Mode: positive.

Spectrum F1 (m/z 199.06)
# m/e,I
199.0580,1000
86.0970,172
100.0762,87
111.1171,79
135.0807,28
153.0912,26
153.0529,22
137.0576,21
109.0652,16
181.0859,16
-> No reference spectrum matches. No formula scored well. Fragments with one fitting formula: 109.0652 C7H9O+. RT = 2.4 min

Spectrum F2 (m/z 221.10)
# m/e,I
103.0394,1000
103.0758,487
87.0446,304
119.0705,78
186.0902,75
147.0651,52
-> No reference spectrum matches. No formula scored well. RT = 1.9 min

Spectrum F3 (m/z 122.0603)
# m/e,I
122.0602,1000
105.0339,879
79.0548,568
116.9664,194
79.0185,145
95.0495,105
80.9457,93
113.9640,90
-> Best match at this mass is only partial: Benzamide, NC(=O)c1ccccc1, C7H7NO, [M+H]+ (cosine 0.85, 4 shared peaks). No formula scored well. Fragments with one fitting formula: 95.0495 C6H7O+, 79.0548 C6H7+. RT = 2.2 min

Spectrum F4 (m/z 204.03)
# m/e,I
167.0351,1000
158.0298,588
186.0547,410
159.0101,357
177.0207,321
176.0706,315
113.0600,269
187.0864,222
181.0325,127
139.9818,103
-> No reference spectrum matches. No formula scored well. RT = 2.1 min

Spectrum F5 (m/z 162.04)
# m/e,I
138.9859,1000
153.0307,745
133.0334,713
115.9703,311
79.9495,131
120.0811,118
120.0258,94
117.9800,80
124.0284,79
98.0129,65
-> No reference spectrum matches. No formula scored well. RT = 2.0 min

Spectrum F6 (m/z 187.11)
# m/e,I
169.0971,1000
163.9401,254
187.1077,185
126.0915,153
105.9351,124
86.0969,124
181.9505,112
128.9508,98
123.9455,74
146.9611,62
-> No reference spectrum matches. No formula scored well. Fragments with one fitting formula: 86.0969 C5H12N+. RT = 1.8 min

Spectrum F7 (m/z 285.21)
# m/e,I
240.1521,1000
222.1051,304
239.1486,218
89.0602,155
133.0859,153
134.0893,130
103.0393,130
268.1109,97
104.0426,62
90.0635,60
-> Best ion formula, uncertain: C12H30NO6+. The selected precursor is its M+1 isotope peak. RT = 1.8 min

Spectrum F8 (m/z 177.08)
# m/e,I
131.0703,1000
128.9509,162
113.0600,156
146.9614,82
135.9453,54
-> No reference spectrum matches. No formula scored well. RT = 2.1 min

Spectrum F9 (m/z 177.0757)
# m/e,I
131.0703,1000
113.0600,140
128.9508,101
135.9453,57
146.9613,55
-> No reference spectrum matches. No formula scored well. Fragments with one fitting formula: 131.0703 C6H11O3+, 113.0600 C6H9O2+. RT = 2.2 min

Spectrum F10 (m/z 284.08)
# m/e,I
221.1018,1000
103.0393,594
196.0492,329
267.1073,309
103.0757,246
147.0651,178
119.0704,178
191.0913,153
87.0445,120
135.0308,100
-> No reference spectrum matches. No formula scored well. Fragments with one fitting formula: 147.0651 C6H11O4+, 119.0704 C5H11O3+, 103.0757 C5H11O2+, 103.0393 C4H7O3+, 87.0445 C4H7O2+. RT = 2.1 min

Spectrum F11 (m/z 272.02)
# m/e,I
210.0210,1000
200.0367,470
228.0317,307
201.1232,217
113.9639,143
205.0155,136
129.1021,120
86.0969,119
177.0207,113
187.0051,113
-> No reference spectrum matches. No formula scored well. RT = 2.3 min

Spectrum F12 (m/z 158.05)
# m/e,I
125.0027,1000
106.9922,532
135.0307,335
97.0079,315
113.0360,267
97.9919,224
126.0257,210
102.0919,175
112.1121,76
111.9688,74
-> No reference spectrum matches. No formula scored well. RT = 2.2 min

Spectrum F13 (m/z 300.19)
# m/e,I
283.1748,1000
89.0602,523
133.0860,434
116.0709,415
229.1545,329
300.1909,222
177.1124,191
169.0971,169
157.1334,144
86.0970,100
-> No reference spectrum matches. No formula scored well. Fragments with one fitting formula: 169.0971 C8H13N2O2+, 157.1334 C8H17N2O+, 133.0860 C6H13O3+, 116.0709 C5H10NO2+, 89.0602 C4H9O2+, 86.0970 C5H12N+. Often a marker: 133.0860 (polyethylene glycol unit), 89.0602 (polyethylene glycol unit); isomers are possible. RT = 2.4 min

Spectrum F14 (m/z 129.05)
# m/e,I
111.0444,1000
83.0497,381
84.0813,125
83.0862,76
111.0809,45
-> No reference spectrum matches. No formula scored well. RT = 1.9 min

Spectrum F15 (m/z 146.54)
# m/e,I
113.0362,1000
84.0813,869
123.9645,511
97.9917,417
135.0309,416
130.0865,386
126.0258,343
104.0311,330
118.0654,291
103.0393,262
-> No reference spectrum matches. No formula scored well. RT = 2.1 min

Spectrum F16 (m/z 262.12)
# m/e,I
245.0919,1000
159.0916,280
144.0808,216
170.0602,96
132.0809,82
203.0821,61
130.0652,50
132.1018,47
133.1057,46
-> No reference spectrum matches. No formula scored well. Fragments with one fitting formula: 159.0916 C10H11N2+, 144.0808 C10H10N+, 132.0809 C9H10N+, 130.0652 C9H8N+. Often a marker: 159.0916 (tryptophan immonium); isomers are possible. RT = 2.2 min

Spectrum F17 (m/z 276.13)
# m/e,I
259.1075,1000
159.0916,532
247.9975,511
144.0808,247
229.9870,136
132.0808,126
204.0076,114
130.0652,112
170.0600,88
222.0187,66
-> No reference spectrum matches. No formula scored well. Fragments with one fitting formula: 132.0808 C9H10N+. RT = 2.1 min

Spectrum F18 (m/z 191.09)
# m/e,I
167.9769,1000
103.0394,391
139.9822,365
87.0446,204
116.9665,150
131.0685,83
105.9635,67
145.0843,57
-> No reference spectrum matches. No formula scored well. Fragments with one fitting formula: 103.0394 C4H7O3+, 87.0446 C4H7O2+. RT = 2.0 min

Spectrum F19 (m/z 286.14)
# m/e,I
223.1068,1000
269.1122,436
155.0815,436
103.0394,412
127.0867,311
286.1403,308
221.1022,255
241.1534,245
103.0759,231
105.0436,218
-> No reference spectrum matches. No formula scored well. Fragments with one fitting formula: 155.0815 C7H11N2O2+, 127.0867 C6H11N2O+, 103.0759 C5H11O2+, 103.0394 C4H7O3+. RT = 1.9 min

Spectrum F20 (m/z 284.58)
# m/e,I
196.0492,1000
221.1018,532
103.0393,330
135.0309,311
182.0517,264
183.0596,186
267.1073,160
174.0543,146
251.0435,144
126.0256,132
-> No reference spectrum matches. No formula scored well. RT = 2.2 min

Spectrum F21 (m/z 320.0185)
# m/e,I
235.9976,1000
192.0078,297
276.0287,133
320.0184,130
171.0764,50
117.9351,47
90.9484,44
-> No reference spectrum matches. No formula scored well. RT = 2.0 min

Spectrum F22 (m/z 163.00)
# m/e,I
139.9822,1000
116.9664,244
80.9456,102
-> Likely inorganic or metal-containing ion. (p = 0.80). RT = 1.9 min

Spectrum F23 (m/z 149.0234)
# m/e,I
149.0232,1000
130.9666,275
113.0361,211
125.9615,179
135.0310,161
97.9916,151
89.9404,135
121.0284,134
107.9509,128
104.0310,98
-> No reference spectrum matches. No formula scored well. RT = 2.4 min

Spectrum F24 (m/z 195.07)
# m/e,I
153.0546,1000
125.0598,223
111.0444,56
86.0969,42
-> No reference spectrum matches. No formula scored well. RT = 2.3 min

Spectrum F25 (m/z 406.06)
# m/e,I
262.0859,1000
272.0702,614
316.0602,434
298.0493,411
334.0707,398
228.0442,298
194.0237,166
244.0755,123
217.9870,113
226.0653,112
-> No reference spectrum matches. No formula scored well. RT = 2.1 min

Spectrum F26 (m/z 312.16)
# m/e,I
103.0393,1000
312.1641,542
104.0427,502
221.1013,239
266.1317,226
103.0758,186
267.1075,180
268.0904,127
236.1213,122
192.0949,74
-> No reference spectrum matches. No formula scored well. Fragments with one fitting formula: 103.0758 C5H11O2+, 103.0393 C4H7O3+. RT = 2.3 min

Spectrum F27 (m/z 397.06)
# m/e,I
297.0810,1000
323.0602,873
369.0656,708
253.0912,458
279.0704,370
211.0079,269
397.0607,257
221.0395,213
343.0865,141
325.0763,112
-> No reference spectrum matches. No formula scored well. RT = 2.2 min

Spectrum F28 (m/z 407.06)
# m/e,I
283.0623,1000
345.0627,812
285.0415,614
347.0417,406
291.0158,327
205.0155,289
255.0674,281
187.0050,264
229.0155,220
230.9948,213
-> Reads as iron adduct ion (FeC14H23O10+). (p = 0.82). RT = 2.2 min

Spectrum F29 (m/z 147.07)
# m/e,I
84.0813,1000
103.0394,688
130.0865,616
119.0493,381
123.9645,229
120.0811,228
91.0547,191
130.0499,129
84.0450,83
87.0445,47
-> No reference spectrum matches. No formula scored well. Fragments with one fitting formula: 91.0547 C7H7+, 84.0813 C5H10N+. Often a marker: 91.0547 (benzyl or tropylium), 84.0813 (lysine or pipecolate immonium); isomers are possible. RT = 2.0 min

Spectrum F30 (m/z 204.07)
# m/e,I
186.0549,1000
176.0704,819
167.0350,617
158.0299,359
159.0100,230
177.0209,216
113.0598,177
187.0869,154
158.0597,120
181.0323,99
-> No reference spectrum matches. No formula scored well. Fragments with one fitting formula: 113.0598 C6H9O2+. RT = 2.3 min

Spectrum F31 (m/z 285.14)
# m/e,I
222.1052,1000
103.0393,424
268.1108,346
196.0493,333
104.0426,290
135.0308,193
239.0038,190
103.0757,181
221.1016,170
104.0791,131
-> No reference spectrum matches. No formula scored well. RT = 2.2 min

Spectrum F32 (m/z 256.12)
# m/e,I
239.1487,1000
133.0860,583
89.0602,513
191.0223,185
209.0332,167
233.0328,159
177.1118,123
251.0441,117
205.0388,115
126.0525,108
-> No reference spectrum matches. No formula scored well. Fragments with one fitting formula: 133.0860 C6H13O3+, 89.0602 C4H9O2+. Often a marker: 133.0860 (polyethylene glycol unit), 89.0602 (polyethylene glycol unit); isomers are possible. RT = 2.2 min

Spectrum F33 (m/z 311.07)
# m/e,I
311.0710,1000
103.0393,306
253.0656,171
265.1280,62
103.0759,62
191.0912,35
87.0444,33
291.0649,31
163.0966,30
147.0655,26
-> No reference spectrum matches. No formula scored well. Fragments with one fitting formula: 147.0655 C6H11O4+, 103.0759 C5H11O2+, 103.0393 C4H7O3+, 87.0444 C4H7O2+. RT = 2.0 min

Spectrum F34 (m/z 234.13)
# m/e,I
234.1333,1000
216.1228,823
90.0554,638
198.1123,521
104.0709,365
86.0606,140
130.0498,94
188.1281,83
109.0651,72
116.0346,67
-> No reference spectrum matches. No formula scored well. RT = 2.3 min

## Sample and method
Species: Homo sapiens
MS platform: Q Exactive
Material: feces
Method: Q Exactive
Dataset: AMG SeedGrant
Tags: fecal, American gut, uk gut
MassIVE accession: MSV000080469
